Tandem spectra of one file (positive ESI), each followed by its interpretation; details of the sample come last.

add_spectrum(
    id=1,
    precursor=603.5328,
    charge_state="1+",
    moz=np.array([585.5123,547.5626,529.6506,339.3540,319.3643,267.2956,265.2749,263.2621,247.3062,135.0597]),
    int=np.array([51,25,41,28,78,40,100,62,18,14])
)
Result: Best ion formula, uncertain: C39H71O4+. This scan alone may not settle the call. tR 3132 s.

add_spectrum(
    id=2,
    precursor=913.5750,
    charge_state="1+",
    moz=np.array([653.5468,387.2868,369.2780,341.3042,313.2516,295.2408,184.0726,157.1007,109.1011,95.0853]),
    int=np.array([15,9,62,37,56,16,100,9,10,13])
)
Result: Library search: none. Formula: undetermined. By mass alone: 157.1007 C12H13+, 109.1011 C8H13+, 95.0853 C7H11+. tR 3149 s.

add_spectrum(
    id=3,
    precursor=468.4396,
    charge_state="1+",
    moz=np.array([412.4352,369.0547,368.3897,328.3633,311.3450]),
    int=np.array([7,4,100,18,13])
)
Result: Best ion formula, uncertain: C29H58NO3+. Estimated probability 0.69. tR 3163 s.
Peaks:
  368.3897 C24H50NO+

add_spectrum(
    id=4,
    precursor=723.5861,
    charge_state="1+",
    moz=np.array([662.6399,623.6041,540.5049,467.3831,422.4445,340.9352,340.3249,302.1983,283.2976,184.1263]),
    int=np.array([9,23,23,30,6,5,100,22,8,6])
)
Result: Best ion formula, uncertain: C42H79N2O7+. This scan alone may not settle the call. tR 3165 s.

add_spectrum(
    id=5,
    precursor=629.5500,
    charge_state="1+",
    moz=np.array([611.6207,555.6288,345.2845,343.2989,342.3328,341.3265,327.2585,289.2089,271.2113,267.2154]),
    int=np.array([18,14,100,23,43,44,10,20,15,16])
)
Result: Best ion formula, uncertain: C41H73O4+. This scan alone may not settle the call. tR 3177 s.

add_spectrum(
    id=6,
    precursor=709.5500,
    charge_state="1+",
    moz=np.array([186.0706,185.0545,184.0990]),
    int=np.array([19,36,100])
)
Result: A weak lead: PC 29:0, C37H74NO8P, [M+NH4]+. This scan alone may not settle the call. Estimated probability 0.52. tR 3177 s.
Peaks:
  185.0545 C7H9N2O4+

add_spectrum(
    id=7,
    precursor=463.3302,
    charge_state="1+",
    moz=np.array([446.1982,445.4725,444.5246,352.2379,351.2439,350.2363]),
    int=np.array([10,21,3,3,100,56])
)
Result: [M+H]+ of C30H42N2O2; a weak lead is 1,4-bis(octylamino)anthracene-9,10-dione, CCCCCCCCNc1ccc(NCCCCCCCC)c2c1C(=O)c1ccccc1C2=O or something close to it. Class: Anthracenes. This scan alone may not settle the call. Estimated probability 0.52. tR 3184 s.
Candidates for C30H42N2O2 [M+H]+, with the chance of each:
  1,4-bis(octylamino)anthracene-9,10-dione, CCCCCCCCNc1ccc(NCCCCCCCC)c2c1C(=O)c1ccccc1C2=O (0.23)
  1,4-bis(2-ethylhexylamino)anthracene-9,10-dione, CCCCC(CC)CNc1ccc(NCC(CC)CCCC)c2c1C(=O)c1ccccc1C2=O (0.23)
  not listed (0.54)
Peaks:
  351.2439 C23H31N2O+

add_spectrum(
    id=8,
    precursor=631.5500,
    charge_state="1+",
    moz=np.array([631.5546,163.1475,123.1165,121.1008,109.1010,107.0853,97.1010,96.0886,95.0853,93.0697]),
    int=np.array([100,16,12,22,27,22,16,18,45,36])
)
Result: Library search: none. Formula: undetermined. By mass alone: 163.1475 C12H19+, 123.1165 C9H15+, 121.1008 C9H13+, 109.1010 C8H13+, 107.0853 C8H11+, 97.1010 C7H13+, 95.0853 C7H11+, 93.0697 C7H9+. tR 3188 s.

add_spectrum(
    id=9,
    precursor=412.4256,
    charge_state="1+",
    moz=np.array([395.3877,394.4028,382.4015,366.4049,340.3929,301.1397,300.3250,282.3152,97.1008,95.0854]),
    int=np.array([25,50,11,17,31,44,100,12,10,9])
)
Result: Best ion formula, uncertain: C25H54N3O+. This scan alone may not settle the call. tR 3193 s.

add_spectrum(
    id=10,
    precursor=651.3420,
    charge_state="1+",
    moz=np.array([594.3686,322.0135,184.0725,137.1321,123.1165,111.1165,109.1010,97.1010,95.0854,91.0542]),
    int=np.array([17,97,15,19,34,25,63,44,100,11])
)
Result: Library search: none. Formula: undetermined. By mass alone: 137.1321 C10H17+, 123.1165 C9H15+, 111.1165 C8H15+, 109.1010 C8H13+, 97.1010 C7H13+, 95.0854 C7H11+, 91.0542 C7H7+. tR 3200 s.

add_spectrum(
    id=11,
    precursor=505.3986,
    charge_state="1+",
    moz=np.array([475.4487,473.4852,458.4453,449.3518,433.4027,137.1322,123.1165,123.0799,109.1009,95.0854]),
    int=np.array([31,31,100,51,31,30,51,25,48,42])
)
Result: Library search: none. Formula: undetermined. By mass alone: 137.1322 C10H17+, 123.1165 C9H15+, 109.1009 C8H13+, 95.0854 C7H11+. tR 3201 s.

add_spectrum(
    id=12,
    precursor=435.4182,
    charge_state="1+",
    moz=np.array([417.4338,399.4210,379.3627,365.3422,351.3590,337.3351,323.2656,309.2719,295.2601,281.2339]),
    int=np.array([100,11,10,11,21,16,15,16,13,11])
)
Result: Composition C29H55O2+; not identified further. This scan alone may not settle the call. Some main peaks are unassigned, so the spectrum may be mixed. tR 3224 s.

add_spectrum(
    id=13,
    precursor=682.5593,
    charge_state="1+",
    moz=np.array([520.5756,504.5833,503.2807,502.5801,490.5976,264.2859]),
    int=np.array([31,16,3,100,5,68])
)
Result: Composition C40H76NO7+; not identified further. This scan alone may not settle the call. Some main peaks are unassigned, so the spectrum may be mixed. tR 3225 s.

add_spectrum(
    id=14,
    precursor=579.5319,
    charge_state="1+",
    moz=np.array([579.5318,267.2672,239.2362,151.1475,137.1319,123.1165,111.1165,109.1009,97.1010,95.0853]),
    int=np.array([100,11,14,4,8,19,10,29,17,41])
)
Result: Best ion formula, uncertain: C37H71O4+. tR 3229 s.
Peaks:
  95.0853 C7H11+
  97.1010 C7H13+
  109.1009 C8H13+
  111.1165 C8H15+
  123.1165 C9H15+
  137.1319 C10H17+
  151.1475 C11H19+
  239.2362 C16H31O+
  267.2672 C18H35O+
  579.5318 precursor

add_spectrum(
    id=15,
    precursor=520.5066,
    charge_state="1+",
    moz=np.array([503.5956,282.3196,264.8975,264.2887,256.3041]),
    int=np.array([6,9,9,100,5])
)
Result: Composition C34H66NO2+; not identified further. This scan alone may not settle the call. Some main peaks are unassigned, so the spectrum may be mixed. tR 3239 s.

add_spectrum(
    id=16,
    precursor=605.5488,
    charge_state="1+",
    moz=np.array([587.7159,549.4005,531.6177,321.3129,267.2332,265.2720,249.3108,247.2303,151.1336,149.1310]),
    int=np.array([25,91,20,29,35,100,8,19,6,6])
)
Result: Best ion formula, uncertain: C39H73O4+. tR 3244 s.

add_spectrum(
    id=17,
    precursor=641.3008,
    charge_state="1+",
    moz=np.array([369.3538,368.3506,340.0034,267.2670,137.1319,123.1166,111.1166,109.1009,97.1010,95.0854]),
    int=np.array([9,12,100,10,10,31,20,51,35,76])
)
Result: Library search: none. Formula: undetermined. By mass alone: 137.1319 C10H17+, 123.1166 C9H15+, 111.1166 C8H15+, 109.1009 C8H13+, 97.1010 C7H13+, 95.0854 C7H11+. tR 3254 s.

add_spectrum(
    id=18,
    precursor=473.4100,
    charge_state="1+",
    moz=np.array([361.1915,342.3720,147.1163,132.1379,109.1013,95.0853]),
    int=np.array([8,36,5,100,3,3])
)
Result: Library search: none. Candidate ion formulas, none certain: C30H53N2O2+ 0.60. The first would be C30H52N2O2 as [M+H]+. Assuming C30H53N2O2+: fragment formulas: 342.3720 C22H48NO+, 147.1163 C11H15+, 132.1379 C7H18NO+. tR 3287 s.

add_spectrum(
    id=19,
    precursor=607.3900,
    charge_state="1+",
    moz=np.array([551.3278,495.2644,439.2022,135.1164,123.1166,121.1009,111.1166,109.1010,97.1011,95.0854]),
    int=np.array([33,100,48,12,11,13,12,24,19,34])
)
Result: Likely formula C38H55O4P ([M+H]+, ion C38H56O4P+). Estimated probability 0.81. tR 3321 s.
Candidates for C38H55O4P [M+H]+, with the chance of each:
  CC(C)(C)c1ccc(OP(=O)(Oc2ccc(C(C)(C)C)cc2C(C)(C)C)Oc2ccc(C(C)(C)C)cc2C(C)(C)C)cc1 (in silico) (0.15)
  (2-tert-butylphenyl) bis(2,4-ditert-butylphenyl) phosphate, CC(C)(C)c1ccc(OP(=O)(Oc2ccccc2C(C)(C)C)Oc2ccc(C(C)(C)C)cc2C(C)(C)C)c(C(C)(C)C)c1 (0.06)
  not listed (0.79)
Peaks:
  95.0854 C7H11+
  97.1011 C7H13+
  109.1010 C8H13+
  111.1166 C8H15+
  121.1009 C9H13+
  123.1166 C9H15+
  135.1164 C10H15+
  439.2022 C26H32O4P+
  495.2644 C30H40O4P+
  551.3278 C34H48O4P+ loss of C4H8

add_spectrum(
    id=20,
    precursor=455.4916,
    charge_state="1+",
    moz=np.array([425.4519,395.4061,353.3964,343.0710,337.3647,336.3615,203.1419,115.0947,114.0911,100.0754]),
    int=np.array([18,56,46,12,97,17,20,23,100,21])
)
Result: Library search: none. Formula: undetermined. tR 3327 s.

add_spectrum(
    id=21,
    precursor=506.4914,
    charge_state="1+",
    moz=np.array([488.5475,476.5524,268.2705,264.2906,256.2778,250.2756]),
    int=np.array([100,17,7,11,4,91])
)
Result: Composition C33H64NO2+; not identified further. This scan alone may not settle the call. Some main peaks are unassigned, so the spectrum may be mixed. tR 3332 s.

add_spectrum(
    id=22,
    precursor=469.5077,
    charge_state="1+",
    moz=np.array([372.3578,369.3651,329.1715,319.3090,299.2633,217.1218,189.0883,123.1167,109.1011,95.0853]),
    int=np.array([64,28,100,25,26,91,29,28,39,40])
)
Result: Best ion formula, uncertain: C30H65N2O+. This scan alone may not settle the call. tR 3365 s.

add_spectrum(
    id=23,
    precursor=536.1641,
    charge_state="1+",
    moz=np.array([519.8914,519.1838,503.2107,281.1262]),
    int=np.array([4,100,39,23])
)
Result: Likely siloxane background ion. This scan alone may not settle the call. Estimated probability 0.93. tR 3368 s.

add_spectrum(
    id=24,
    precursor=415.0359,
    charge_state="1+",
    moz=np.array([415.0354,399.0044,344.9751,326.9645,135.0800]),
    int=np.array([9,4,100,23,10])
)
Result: Likely inorganic or metal-containing ion. This scan alone may not settle the call. Estimated probability 0.77. tR 3373 s.

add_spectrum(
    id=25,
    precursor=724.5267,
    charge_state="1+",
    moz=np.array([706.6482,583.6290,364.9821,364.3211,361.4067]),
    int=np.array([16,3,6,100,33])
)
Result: Composition C41H75NO7P+; not identified further. Class: Glycerophospholipids. This scan alone may not settle the call. Estimated probability 0.98. tR 3392 s.
Peaks:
  364.3211 C23H42NO2+

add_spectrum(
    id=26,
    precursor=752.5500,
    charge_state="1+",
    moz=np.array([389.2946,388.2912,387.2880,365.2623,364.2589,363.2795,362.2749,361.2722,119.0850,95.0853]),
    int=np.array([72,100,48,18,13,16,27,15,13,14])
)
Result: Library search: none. Formula: undetermined. By mass alone: 119.0850 C9H11+, 95.0853 C7H11+. tR 3419 s.

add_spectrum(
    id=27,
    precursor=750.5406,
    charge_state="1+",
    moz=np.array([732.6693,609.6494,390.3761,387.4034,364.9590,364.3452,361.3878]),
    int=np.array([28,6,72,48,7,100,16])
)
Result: Composition C43H77NO7P+; not identified further. This scan alone may not settle the call. Some main peaks are unassigned, so the spectrum may be mixed. tR 3424 s.

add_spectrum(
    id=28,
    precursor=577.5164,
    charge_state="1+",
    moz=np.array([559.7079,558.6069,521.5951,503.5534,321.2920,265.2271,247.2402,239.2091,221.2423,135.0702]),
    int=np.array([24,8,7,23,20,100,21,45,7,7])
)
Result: Composition C37H69O4+; not identified further. This scan alone may not settle the call. tR 3429 s.

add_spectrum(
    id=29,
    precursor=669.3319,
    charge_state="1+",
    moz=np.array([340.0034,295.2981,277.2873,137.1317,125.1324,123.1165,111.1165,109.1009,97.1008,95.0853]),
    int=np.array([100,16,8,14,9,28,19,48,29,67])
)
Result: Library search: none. Formula: undetermined. By mass alone: 125.1324 C9H17+, 123.1165 C9H15+, 111.1165 C8H15+, 109.1009 C8H13+, 97.1008 C7H13+, 95.0853 C7H11+. tR 3443 s.

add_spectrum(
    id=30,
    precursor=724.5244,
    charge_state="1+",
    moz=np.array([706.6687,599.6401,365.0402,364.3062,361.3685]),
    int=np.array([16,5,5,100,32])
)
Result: Composition C41H75NO7P+; not identified further. This scan alone may not settle the call. tR 3453 s.

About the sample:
Species: Homo sapiens
Instrument: LTQ Orbitrap Velos
This injection: method: lipidomics LC-MS/MS, HSST3 column, positive mode; time: 48 h; treatment: mock infection (control); material: primary lung fibroblasts
Study: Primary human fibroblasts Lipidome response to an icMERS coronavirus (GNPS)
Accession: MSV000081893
